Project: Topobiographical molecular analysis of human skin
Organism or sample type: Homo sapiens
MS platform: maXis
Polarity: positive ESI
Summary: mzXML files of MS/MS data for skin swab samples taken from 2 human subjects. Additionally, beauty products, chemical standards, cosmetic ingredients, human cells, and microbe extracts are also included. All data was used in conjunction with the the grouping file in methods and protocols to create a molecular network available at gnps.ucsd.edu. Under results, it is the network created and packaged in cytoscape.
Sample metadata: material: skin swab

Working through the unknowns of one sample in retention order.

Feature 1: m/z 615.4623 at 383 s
123.120 7
124.082 7
125.054 7
133.087 14
138.099 7
155.131 8
167.150 7
181.121 6
186.085 6
188.106 7
237.186 6 C15H25O2+
261.118 6
263.052 8
263.120 6
263.152 7
277.091 7
284.268 7
301.135 7
319.225 100
320.228 45
321.236 6 C18H34NaO3+
323.248 8
579.330 6
581.418 7
583.347 8
599.394 6
612.444 7
613.302 8
Which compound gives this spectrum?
Tentative composition C36H64NaO6+. This scan alone may not settle the call. Confidence 0.86.

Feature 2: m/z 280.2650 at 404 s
97.101 14 C7H13+ loss of C11H21NO
109.100 28 C8H13+ loss of C10H21NO
121.101 20 C9H13+ loss of C9H21NO
123.086 11
123.115 13 C9H15+ loss of C9H19NO
124.120 10
133.102 26
135.116 19 C10H15+ loss of C8H19NO
147.112 11
148.118 13
149.023 26
149.130 28 C11H17+ loss of C7H17NO
151.147 31 C11H19+ loss of C7H15NO
155.142 10 C10H19O+ loss of C8H15N
161.135 18
165.125 11 C11H17O+ loss of C7H17N
168.136 10 C10H18NO+ loss of C8H16
179.145 30
179.177 22 C13H23+ loss of C5H11NO
181.160 14 C12H21O+ loss of C6H13N
205.192 13 C15H25+ loss of C3H9NO
217.194 16 C16H25+ loss of C2H9NO
221.231 14
245.224 80 C18H29+ loss of H2O + NH3
246.229 34
263.237 74 C18H31O+ loss of NH3
264.240 15
280.265 100
Annotation?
Tentative composition C18H34NO+. Confidence 0.86.

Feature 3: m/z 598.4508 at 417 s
109.101 6 C8H13+
133.084 9 C6H13O3+
161.094 9 C11H13O+
177.117 9
183.209 9 C13H27+
255.167 6
255.231 100 C16H31O2+
256.234 14
257.146 6
265.143 6 C15H21O4+
267.121 6 C14H19O5+
305.247 6 C20H33O2+
309.193 8
309.277 6 C20H37O2+
325.013 6
337.124 6
337.270 6
347.764 7
367.196 7
415.358 7
447.329 6
451.332 7
546.391 6 C29H56NO8+ loss of CH8O2
581.421 27 C30H61O10+ loss of NH3
582.438 9
582.843 7
595.392 8
598.451 40 C30H64NO10+ (precursor)
Best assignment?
Tentatively CCCCCCCCCCCCCC(=O)OCCOCCOCCOCCOCCOCCOCCOCCO or a related isomer (C30H60O10, [M+NH4]+). This scan alone may not settle the call. Confidence 0.66.
Candidates for C30H60O10 [M+NH4]+, with the chance of each: CCCCCCCCCCCCCC(=O)OCCOCCOCCOCCOCCOCCOCCOCCO: 66% | not listed: 34%

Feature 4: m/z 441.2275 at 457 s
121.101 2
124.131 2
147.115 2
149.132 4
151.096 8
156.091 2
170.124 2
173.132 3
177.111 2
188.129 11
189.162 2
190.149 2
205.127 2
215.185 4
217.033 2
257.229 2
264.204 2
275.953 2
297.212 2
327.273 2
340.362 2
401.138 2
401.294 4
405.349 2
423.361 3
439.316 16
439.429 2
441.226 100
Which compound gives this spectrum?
Tentative composition C26H33O6+. This spectrum alone may not be enough to confirm it.

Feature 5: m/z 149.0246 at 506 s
121.028 36 C7H5O2+ loss of CO
122.031 5
123.034 7
149.023 100 C8H5O3+ (precursor)
What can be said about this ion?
Tentative composition C8H5O3+. This scan alone may not settle the call. Confidence 0.66.
